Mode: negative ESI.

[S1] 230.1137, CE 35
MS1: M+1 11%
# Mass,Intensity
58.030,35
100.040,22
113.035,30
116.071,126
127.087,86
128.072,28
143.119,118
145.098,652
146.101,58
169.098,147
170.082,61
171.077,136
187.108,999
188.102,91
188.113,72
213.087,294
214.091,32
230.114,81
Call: Likely N-acetylhomocitrulline, CC(=O)NC(CCCCNC(N)=O)C(=O)O (C9H17N3O4, [M-H]-). Class: Carboxylic acids and derivatives. Estimated probability 0.74. RT = 126 s.
Possible structures for C9H17N3O4 [M-H]- (probability): N-acetylhomocitrulline, CC(=O)NC(CCCCNC(N)=O)C(=O)O, p=0.74; none of these, p=0.26
Peaks: 116.071: C5H10NO2-; 127.087: C6H11N2O-; 143.119: C7H15N2O- (loss of C2HNO3); 145.098: C6H13N2O2- (loss of C3H3NO2); 169.098: C8H13N2O2- (loss of CH3NO2); 170.082: C8H12NO3- (*CCCCC(NC(C)=O)C(=O)O); 171.077: C7H11N2O3- (*C(CCCCNC(N)=O)C(=O)O); 187.108: C8H15N2O3- (loss of HNCO); 213.087: C9H13N2O4- (loss of NH3); 230.114: C9H16N3O4- (precursor)

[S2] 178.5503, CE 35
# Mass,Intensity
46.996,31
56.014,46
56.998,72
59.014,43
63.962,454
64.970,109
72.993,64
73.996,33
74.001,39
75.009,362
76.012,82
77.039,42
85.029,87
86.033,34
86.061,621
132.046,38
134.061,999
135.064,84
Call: No annotation. RT = 126 s

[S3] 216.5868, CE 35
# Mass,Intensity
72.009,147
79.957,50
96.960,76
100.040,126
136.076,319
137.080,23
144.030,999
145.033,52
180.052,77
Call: No confident match or formula. RT = 126 s

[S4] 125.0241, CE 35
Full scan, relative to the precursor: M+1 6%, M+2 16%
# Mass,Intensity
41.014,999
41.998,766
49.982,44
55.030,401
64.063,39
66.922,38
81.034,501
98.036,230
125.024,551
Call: Ion formula C6H5O3-; adduct and structure open. Possibly formed in the source. Some main peaks are unassigned, so the spectrum may be mixed. RT = 126 s

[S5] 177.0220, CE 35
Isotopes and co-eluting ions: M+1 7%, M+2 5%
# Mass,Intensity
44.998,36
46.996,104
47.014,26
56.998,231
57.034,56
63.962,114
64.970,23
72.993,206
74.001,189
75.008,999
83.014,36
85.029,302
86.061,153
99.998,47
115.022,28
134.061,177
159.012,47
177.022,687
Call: Tentatively 2,3-dihydroxy-5-methylthio-4-pentenoic acid, CSC=CC(O)C(O)C(=O)O (C6H10O4S, [M-H]-). Estimated probability 0.52. RT = 126 s.
Possible structures for C6H10O4S [M-H]- (probability): 2,3-dihydroxy-5-methylthio-4-pentenoic acid, CSC=CC(O)C(O)C(=O)O, p=0.52; 3-hydroxy-5-methylsulfanyloxolane-2-carboxylic acid, CSC1CC(O)C(C(=O)O)O1, p=0.05; none of these, p=0.43
Peaks: 46.996: CH3S-; 56.998: C2HO2-; 57.034: C3H5O-; 72.993: C2HO3-; 75.008: C2H3O3-; 85.029: C4H5O2- (loss of C2H4O2S); 159.012: C6H7O3S- (loss of H2O); 177.022: C6H9O4S- (precursor)

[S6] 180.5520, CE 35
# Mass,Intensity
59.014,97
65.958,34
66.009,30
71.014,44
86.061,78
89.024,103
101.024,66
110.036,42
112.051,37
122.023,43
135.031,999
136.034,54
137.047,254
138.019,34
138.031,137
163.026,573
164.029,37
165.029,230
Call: Not annotated. RT = 126 s

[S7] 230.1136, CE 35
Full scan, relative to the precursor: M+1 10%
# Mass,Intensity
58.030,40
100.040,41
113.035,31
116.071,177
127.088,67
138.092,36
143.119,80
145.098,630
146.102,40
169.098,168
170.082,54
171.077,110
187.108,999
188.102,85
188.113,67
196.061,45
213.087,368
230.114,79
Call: Likely N-acetylhomocitrulline, CC(=O)NC(CCCCNC(N)=O)C(=O)O (C9H17N3O4, [M-H]-). Class: Carboxylic acids and derivatives. Estimated probability 0.74. RT = 127 s.
Possible structures for C9H17N3O4 [M-H]- (probability): N-acetylhomocitrulline, CC(=O)NC(CCCCNC(N)=O)C(=O)O, p=0.74; none of these, p=0.26
Peaks: 58.030: C2H4NO-; 100.040: C4H6NO2-; 116.071: C5H10NO2-; 127.088: C6H11N2O-; 143.119: C7H15N2O- (loss of C2HNO3); 145.098: C6H13N2O2- (loss of C3H3NO2); 169.098: C8H13N2O2- (loss of CH3NO2); 170.082: C8H12NO3- (*CCCCC(NC(C)=O)C(=O)O); 171.077: C7H11N2O3- (*C(CCCCNC(N)=O)C(=O)O); 187.108: C8H15N2O3- (loss of HNCO); 213.087: C9H13N2O4- (loss of NH3); 230.114: C9H16N3O4- (precursor)

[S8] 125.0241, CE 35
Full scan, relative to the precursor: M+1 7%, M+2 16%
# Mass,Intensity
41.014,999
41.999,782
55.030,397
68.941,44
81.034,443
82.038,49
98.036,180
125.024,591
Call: Ion formula C6H5O3-; adduct and structure open. Possibly formed in the source. Some main peaks are unassigned, so the spectrum may be mixed. RT = 127 s

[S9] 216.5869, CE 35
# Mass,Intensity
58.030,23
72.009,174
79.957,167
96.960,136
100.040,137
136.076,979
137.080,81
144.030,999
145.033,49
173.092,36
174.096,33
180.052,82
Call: Unknown. RT = 127 s

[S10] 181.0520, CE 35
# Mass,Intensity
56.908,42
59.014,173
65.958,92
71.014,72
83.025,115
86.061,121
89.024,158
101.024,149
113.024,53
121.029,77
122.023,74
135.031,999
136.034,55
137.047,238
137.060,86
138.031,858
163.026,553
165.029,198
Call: Small ions: 137.060 C8H9O2-, 113.024 C5H5O3-, 101.024 C4H5O3-, 89.024 C3H5O3-, 71.014 C3H3O2-, 59.014 C2H3O2-. The spectrum may be mixed. RT = 127 s

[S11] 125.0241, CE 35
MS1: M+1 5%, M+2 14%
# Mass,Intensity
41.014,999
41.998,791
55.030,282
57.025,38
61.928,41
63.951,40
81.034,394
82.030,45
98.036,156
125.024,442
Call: Ion formula C6H5O3-; adduct and structure open. Possibly formed in the source. Some main peaks are unassigned, so the spectrum may be mixed. RT = 128 s

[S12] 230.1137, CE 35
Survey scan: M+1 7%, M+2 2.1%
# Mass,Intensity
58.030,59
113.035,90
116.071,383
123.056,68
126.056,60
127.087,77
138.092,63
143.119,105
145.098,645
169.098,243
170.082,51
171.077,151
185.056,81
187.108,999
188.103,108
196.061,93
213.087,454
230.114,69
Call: Likely N-acetylhomocitrulline, CC(=O)NC(CCCCNC(N)=O)C(=O)O (C9H17N3O4, [M-H]-). Class: Carboxylic acids and derivatives. Estimated probability 0.72. RT = 128 s.
Possible structures for C9H17N3O4 [M-H]- (probability): N-acetylhomocitrulline, CC(=O)NC(CCCCNC(N)=O)C(=O)O, p=0.72; none of these, p=0.28
Peaks: 58.030: C2H4NO-; 113.035: C4H5N2O2-; 116.071: C5H10NO2-; 123.056: C6H7N2O-; 126.056: C6H8NO2-; 127.087: C6H11N2O-; 138.092: C8H12NO- (loss of CH4N2O3); 143.119: C7H15N2O- (loss of C2HNO3); 145.098: C6H13N2O2- (loss of C3H3NO2); 169.098: C8H13N2O2- (loss of CH3NO2); 170.082: C8H12NO3- (*CCCCC(NC(C)=O)C(=O)O); 171.077: C7H11N2O3- (*C(CCCCNC(N)=O)C(=O)O); 185.056: C7H9N2O4- (loss of C2H7N); 187.108: C8H15N2O3- (loss of HNCO); 188.103: C7H14N3O3- (loss of C2H2O); 213.087: C9H13N2O4- (loss of NH3); 230.114: C9H16N3O4- (precursor)

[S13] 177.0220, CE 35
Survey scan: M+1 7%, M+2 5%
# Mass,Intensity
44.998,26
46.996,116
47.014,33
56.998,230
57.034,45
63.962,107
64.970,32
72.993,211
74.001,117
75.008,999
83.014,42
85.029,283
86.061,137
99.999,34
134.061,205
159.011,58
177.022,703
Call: Tentatively 2,3-dihydroxy-5-methylthio-4-pentenoic acid, CSC=CC(O)C(O)C(=O)O (C6H10O4S, [M-H]-). Estimated probability 0.52. RT = 128 s.
Possible structures for C6H10O4S [M-H]- (probability): 2,3-dihydroxy-5-methylthio-4-pentenoic acid, CSC=CC(O)C(O)C(=O)O, p=0.52; 3-hydroxy-5-methylsulfanyloxolane-2-carboxylic acid, CSC1CC(O)C(C(=O)O)O1, p=0.05; none of these, p=0.43
Peaks: 46.996: CH3S-; 56.998: C2HO2-; 57.034: C3H5O-; 72.993: C2HO3-; 75.008: C2H3O3-; 83.014: C4H3O2- (loss of C2H6O2S); 85.029: C4H5O2- (loss of C2H4O2S); 159.011: C6H7O3S- (loss of H2O); 177.022: C6H9O4S- (precursor)

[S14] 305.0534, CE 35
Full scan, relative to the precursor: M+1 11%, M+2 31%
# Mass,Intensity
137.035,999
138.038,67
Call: Tentative formulas, best first: C11H14ClN2O6- (score 0.45, explains 47%); C11H18N2O2PS2- (score 0.19, explains 59%); C10H14N2O7P- (score 0.16, explains 47%). RT = 129 s

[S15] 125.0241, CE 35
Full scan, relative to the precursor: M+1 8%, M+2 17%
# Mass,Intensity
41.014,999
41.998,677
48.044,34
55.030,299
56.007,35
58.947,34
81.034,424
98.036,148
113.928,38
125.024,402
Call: Ion formula C6H5O3-; adduct and structure open. Possibly formed in the source. Some main peaks are unassigned, so the spectrum may be mixed. RT = 129 s

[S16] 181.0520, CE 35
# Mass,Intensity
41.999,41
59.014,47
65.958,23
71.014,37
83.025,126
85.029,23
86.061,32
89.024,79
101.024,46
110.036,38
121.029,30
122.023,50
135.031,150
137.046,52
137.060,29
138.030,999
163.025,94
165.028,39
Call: Small ions: 89.024 C3H5O3-. The spectrum may be mixed. RT = 129 s

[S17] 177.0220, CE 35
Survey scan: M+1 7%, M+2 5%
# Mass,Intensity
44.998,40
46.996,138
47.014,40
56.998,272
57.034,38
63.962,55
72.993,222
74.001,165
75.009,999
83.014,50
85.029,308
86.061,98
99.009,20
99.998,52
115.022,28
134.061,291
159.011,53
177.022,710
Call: Tentatively 2,3-dihydroxy-5-methylthio-4-pentenoic acid, CSC=CC(O)C(O)C(=O)O (C6H10O4S, [M-H]-). Estimated probability 0.52. RT = 129 s.
Possible structures for C6H10O4S [M-H]- (probability): 2,3-dihydroxy-5-methylthio-4-pentenoic acid, CSC=CC(O)C(O)C(=O)O, p=0.52; 3-hydroxy-5-methylsulfanyloxolane-2-carboxylic acid, CSC1CC(O)C(C(=O)O)O1, p=0.05; none of these, p=0.43
Peaks: 46.996: CH3S-; 47.014: CH3O2-; 56.998: C2HO2-; 72.993: C2HO3-; 75.009: C2H3O3-; 83.014: C4H3O2- (loss of C2H6O2S); 85.029: C4H5O2- (loss of C2H4O2S); 159.011: C6H7O3S- (loss of H2O); 177.022: C6H9O4S- (precursor)

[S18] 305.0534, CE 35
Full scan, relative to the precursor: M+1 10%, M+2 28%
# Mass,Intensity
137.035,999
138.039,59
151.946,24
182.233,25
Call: Tentative formulas, best first: C11H14ClN2O6- (score 0.21, explains 45%). RT = 130 s

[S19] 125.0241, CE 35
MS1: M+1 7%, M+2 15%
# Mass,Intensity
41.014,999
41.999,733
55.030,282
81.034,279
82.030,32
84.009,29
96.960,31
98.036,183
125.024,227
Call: Ion formula C6H5O3-; adduct and structure open. Possibly formed in the source. Some main peaks are unassigned, so the spectrum may be mixed. RT = 130 s

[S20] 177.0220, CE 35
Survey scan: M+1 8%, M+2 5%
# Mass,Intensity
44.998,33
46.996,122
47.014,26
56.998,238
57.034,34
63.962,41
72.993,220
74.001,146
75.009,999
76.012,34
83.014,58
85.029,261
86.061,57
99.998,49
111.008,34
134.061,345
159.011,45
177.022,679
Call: Tentatively 2,3-dihydroxy-5-methylthio-4-pentenoic acid, CSC=CC(O)C(O)C(=O)O (C6H10O4S, [M-H]-). Estimated probability 0.52. RT = 130 s.
Possible structures for C6H10O4S [M-H]- (probability): 2,3-dihydroxy-5-methylthio-4-pentenoic acid, CSC=CC(O)C(O)C(=O)O, p=0.52; 3-hydroxy-5-methylsulfanyloxolane-2-carboxylic acid, CSC1CC(O)C(C(=O)O)O1, p=0.05; none of these, p=0.43
Peaks: 46.996: CH3S-; 56.998: C2HO2-; 72.993: C2HO3-; 75.009: C2H3O3-; 83.014: C4H3O2- (loss of C2H6O2S); 85.029: C4H5O2- (loss of C2H4O2S); 159.011: C6H7O3S- (loss of H2O); 177.022: C6H9O4S- (precursor)

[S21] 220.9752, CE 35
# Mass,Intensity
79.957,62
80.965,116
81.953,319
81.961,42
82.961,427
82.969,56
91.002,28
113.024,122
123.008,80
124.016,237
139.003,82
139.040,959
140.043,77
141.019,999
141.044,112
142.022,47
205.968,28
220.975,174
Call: C6H5O7S-; most likely C6H6O7S as [M-H]-. No structure assigned. The spectrum may be mixed. RT = 130 s

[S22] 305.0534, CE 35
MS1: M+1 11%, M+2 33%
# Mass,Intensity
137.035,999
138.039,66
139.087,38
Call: Tentative formulas, best first: C11H14ClN2O6- (score 0.50, explains 51%); C10H14N2O7P- (score 0.31, explains 51%). RT = 131 s

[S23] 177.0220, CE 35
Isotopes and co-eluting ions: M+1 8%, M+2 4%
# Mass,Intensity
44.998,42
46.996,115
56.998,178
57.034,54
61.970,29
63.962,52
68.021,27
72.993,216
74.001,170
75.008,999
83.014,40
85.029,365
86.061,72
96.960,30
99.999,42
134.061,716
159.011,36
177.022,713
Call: Tentatively 2,3-dihydroxy-5-methylthio-4-pentenoic acid, CSC=CC(O)C(O)C(=O)O (C6H10O4S, [M-H]-). Estimated probability 0.52. RT = 131 s.
Possible structures for C6H10O4S [M-H]- (probability): 2,3-dihydroxy-5-methylthio-4-pentenoic acid, CSC=CC(O)C(O)C(=O)O, p=0.52; 3-hydroxy-5-methylsulfanyloxolane-2-carboxylic acid, CSC1CC(O)C(C(=O)O)O1, p=0.05; none of these, p=0.43
Peaks: 44.998: CHO2-; 46.996: CH3S-; 56.998: C2HO2-; 57.034: C3H5O-; 72.993: C2HO3-; 75.008: C2H3O3-; 85.029: C4H5O2- (loss of C2H4O2S); 177.022: C6H9O4S- (precursor)

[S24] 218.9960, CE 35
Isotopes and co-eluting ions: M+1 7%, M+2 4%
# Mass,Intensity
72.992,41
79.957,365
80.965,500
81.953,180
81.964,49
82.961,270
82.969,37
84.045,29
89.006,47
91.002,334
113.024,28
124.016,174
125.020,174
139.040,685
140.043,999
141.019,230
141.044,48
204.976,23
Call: C7H7O6S-; most likely C7H8O6S as [M-H]-. No structure assigned. Some main peaks are unassigned, so the spectrum may be mixed. RT = 131 s

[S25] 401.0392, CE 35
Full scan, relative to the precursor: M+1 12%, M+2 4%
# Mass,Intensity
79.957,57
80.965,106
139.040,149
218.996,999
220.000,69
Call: Tentative formulas, best first: C13H13N4O9S- (score 0.86, explains 100%); C19H11F2N2O4S- (score 0.11, explains 100%). The first would be C13H14N4O9S as [M-H]-. If C13H13N4O9S-: fragments: 218.996 C7H7O6S-, 139.040 C7H7O3-, 80.965 HO3S-. RT = 132 s

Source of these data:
Mass spectrometer: Thermo Orbitrap Exploris 480
Study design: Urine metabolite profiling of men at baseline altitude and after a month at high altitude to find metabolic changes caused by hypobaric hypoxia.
Run type: pooled QC
Sample metadata: sample source: Solvent Mixture; material: Urine
Dataset: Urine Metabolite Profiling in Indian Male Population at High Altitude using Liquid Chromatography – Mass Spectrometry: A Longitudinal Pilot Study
